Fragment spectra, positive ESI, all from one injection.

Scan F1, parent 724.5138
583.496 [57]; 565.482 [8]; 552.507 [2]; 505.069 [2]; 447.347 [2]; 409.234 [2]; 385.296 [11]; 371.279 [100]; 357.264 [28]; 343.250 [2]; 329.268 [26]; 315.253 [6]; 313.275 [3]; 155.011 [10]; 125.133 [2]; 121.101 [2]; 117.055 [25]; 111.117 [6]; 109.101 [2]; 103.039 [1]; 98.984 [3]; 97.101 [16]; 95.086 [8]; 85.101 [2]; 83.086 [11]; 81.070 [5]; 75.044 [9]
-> Tentative formulas, best first: C37H75NO10P+ 0.48; C44H70NO7+ 0.23. Neutral losses: C2H8NO4P to 583.496. Small ions: 117.055 C5H9O3+, 111.117 C8H15+, 97.101 C7H13+, 95.086 C7H11+, 83.086 C6H11+, 81.070 C6H9+, 75.044 C3H7O2+. Eluted at 7.7 min.

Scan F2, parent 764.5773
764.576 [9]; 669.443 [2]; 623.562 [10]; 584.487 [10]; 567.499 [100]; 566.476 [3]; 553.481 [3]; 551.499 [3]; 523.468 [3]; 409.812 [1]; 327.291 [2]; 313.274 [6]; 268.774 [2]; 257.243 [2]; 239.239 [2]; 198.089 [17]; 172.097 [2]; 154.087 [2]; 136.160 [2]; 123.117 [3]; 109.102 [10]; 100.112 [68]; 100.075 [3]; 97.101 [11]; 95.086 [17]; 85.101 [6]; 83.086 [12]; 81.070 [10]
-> Small ions: 109.102 C8H13+, 100.112 C6H14N+, 97.101 C7H13+, 95.086 C7H11+, 85.101 C6H13+, 83.086 C6H11+, 81.070 C6H9+. Eluted at 7.7 min.

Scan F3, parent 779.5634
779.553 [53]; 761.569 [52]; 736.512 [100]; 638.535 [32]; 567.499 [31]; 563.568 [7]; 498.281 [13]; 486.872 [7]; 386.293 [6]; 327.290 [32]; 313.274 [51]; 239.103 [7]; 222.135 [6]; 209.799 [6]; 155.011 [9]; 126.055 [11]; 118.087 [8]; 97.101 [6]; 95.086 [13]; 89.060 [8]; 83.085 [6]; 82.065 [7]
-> Small ions: 118.087 C5H12NO2+, 97.101 C7H13+, 95.086 C7H11+, 89.060 C4H9O2+, 83.085 C6H11+, 82.065 C5H8N+. Eluted at 7.8 min.

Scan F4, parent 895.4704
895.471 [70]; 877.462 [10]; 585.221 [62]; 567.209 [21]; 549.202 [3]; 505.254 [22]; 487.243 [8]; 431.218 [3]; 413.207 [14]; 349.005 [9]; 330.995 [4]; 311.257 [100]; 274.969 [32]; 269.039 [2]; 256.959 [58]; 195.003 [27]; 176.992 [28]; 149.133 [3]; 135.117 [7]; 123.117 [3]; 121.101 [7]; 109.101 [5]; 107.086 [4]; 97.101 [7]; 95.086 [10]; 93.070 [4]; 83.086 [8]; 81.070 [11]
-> Small ions: 135.117 C10H15+, 121.101 C9H13+, 109.101 C8H13+, 97.101 C7H13+, 95.086 C7H11+, 83.086 C6H11+, 81.070 C6H9+. Eluted at 7.7 min.

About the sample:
Species: Amycolatopsis
Instrument: Q-Exactive
Study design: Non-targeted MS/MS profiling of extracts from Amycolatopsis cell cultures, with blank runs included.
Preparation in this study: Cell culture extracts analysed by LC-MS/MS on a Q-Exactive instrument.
Material: cell culture extract
Method: Q-Exactive LC-MS/MS
Project: Amycolatopsis Extracts
MassIVE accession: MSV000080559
